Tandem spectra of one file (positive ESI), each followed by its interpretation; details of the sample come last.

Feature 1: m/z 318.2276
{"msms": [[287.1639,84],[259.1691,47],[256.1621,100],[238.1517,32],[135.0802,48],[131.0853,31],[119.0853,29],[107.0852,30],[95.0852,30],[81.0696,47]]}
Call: C16H32NO5+; most likely C16H28O5 as [M+NH4]+. No structure assigned. A better scan would help confirm this. Estimated probability 0.91. RT 9.7 min.
Peaks: 81.0696 = C6H9+; 95.0852 = C7H11+; 107.0852 = C8H11+; 119.0853 = C9H11+; 131.0853 = C10H11+; 135.0802 = C9H11O+

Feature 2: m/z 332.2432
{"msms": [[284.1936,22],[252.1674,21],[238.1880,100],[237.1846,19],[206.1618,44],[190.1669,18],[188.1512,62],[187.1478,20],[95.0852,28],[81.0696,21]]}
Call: C17H34NO5+; most likely C17H30O5 as [M+NH4]+. No structure assigned. Much of the strong signal is not assigned to this ion. RT 9.7 min.

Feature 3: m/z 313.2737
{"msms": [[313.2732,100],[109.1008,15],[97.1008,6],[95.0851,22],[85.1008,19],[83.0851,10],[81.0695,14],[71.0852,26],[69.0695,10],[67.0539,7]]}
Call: Tentatively the lipid MG 16:0 (C19H38O4, [M+H-H2O]+). Estimated probability 0.52. RT 9.7 min.
Peaks: 67.0539 = C5H7+; 69.0695 = C5H9+; 71.0852 = C5H11+; 81.0695 = C6H9+; 83.0851 = C6H11+; 85.1008 = C6H13+; 95.0851 = C7H11+; 97.1008 = C7H13+; 109.1008 = C8H13+; 313.2732 = C19H37O3+ (precursor)

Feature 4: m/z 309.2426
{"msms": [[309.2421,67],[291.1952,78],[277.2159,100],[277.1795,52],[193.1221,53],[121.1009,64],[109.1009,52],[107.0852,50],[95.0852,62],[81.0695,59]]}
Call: C19H33O3+; most likely C19H32O3 as [M+H]+. No structure assigned. Estimated probability 0.84. RT 9.7 min.
Peaks: 81.0695 = C6H9+; 95.0852 = C7H11+; 107.0852 = C8H11+; 109.1009 = C8H13+; 121.1009 = C9H13+; 193.1221 = C12H17O2+; 277.2159 = C18H29O2+ (loss of CH4O); 309.2421 = C19H33O3+ (precursor)

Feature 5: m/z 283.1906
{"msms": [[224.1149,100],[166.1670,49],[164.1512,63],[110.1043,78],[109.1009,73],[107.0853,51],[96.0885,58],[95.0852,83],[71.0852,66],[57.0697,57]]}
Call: Composition C16H27O4+; not identified further. A better scan would help confirm this. Much of the strong signal is not assigned to this ion. RT 9.8 min.

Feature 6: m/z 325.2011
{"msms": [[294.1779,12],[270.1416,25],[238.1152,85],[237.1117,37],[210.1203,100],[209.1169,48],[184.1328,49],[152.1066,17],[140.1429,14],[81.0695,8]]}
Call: Tentative composition C18H29O5+. A better scan would help confirm this. Much of the strong signal is not assigned to this ion. RT 9.8 min.

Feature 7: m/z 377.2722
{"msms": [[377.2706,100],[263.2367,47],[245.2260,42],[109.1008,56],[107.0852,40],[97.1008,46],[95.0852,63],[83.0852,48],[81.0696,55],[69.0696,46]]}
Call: Formula candidates: C20H41O4S+ (87% of fragment height). The first would be C20H40O4S as [M+H]+. Under C20H41O4S+: fragment formulas: 263.2367 C18H31O+, 245.2260 C18H29+, 109.1008 C8H13+, 107.0852 C8H11+, 97.1008 C7H13+, 95.0852 C7H11+, 83.0852 C6H11+, 81.0696 C6H9+, 69.0696 C5H9+. RT 9.9 min.

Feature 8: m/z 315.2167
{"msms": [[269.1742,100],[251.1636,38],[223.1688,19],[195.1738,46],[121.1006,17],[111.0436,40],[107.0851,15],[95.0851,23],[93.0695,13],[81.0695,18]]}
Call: C17H31O5+; most likely C17H30O5 as [M+H]+. No structure assigned. Estimated probability 0.86. RT 10.0 min.
Peaks: 81.0695 = C6H9+; 93.0695 = C7H9+; 95.0851 = C7H11+; 107.0851 = C8H11+; 111.0436 = C6H7O2+; 121.1006 = C9H13+; 195.1738 = C13H23O+; 223.1688 = C14H23O2+ (loss of C3H8O3); 251.1636 = C15H23O3+ (loss of C2H8O2); 269.1742 = C15H25O4+ (loss of C2H6O)

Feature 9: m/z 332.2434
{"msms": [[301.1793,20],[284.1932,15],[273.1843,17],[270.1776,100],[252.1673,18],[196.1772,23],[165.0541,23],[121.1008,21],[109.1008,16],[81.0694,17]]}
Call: Composition C17H34NO5+; not identified further. A better scan would help confirm this. Much of the strong signal is not assigned to this ion. RT 10.0 min.

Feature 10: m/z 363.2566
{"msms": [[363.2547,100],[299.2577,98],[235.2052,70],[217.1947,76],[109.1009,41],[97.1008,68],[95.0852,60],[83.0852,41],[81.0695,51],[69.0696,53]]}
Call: Formula candidates: C19H39O4S+ (100% of fragment height). The first would be C19H38O4S as [M+H]+. Under C19H39O4S+: fragments: 299.2577 C18H35O3+, 235.2052 C16H27O+, 217.1947 C16H25+, 109.1009 C8H13+, 97.1008 C7H13+, 95.0852 C7H11+, 83.0852 C6H11+, 81.0695 C6H9+, 69.0696 C5H9+. RT 10.0 min.

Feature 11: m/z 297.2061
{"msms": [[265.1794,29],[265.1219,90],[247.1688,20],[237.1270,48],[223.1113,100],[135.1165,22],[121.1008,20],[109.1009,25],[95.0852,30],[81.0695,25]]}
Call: Composition C17H29O4+; not identified further. A better scan would help confirm this. Estimated probability 0.96. RT 10.0 min.
Peaks: 81.0695 = C6H9+; 95.0852 = C7H11+; 109.1009 = C8H13+; 121.1008 = C9H13+; 135.1165 = C10H15+; 247.1688 = C16H23O2+ (loss of CH6O2); 265.1794 = C16H25O3+ (loss of CH4O)

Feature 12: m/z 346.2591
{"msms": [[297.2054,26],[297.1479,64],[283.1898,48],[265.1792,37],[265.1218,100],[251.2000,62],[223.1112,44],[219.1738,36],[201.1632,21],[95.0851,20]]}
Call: C18H36NO5+; most likely C18H32O5 as [M+NH4]+. No structure assigned. Estimated probability 0.97. RT 10.1 min.
Peaks: 95.0851 = C7H11+; 201.1632 = C15H21+; 219.1738 = C15H23O+; 251.2000 = C16H27O2+ (loss of C2H9NO3); 265.1792 = C16H25O3+ (loss of C2H11NO2); 283.1898 = C16H27O4+ (loss of C2H9NO); 297.2054 = C17H29O4+ (loss of CH7NO)

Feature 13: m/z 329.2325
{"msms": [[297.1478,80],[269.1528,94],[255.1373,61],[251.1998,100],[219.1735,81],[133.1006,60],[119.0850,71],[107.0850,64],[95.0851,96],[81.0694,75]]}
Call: C18H33O5+; most likely C18H32O5 as [M+H]+. No structure assigned. Estimated probability 0.85. RT 10.1 min.
Peaks: 81.0694 = C6H9+; 95.0851 = C7H11+; 107.0850 = C8H11+; 119.0850 = C9H11+; 133.1006 = C10H13+; 219.1735 = C15H23O+; 251.1998 = C16H27O2+ (loss of C2H6O3)

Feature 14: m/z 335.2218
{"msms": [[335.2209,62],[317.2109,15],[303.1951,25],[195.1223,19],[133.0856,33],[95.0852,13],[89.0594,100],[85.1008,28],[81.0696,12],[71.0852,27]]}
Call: Composition C20H31O4+; not identified further. A better scan would help confirm this. Estimated probability 0.94. RT 10.1 min.
Peaks: 71.0852 = C5H11+; 81.0696 = C6H9+; 85.1008 = C6H13+; 95.0852 = C7H11+; 303.1951 = C19H27O3+ (loss of CH4O); 317.2109 = C20H29O3+ (loss of H2O); 335.2209 = C20H31O4+ (precursor)

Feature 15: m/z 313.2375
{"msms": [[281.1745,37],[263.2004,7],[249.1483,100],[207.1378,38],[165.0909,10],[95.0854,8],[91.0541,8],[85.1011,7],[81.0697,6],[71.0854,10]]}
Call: Composition C18H33O4+; not identified further. A better scan would help confirm this. Much of the strong signal is not assigned to this ion. RT 10.2 min.

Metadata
Acquired on: Orbitrap Fusion Lumos
Study design: Interlaboratory comparison of LC-MS analysis of marine dissolved organic matter and algal (Synechococcus) extracts. Samples are algal extract (A), marine DOM matrix (M) and mixtures of the two at different ratios, run in replicates alongside blanks and a QC mix.
Preparation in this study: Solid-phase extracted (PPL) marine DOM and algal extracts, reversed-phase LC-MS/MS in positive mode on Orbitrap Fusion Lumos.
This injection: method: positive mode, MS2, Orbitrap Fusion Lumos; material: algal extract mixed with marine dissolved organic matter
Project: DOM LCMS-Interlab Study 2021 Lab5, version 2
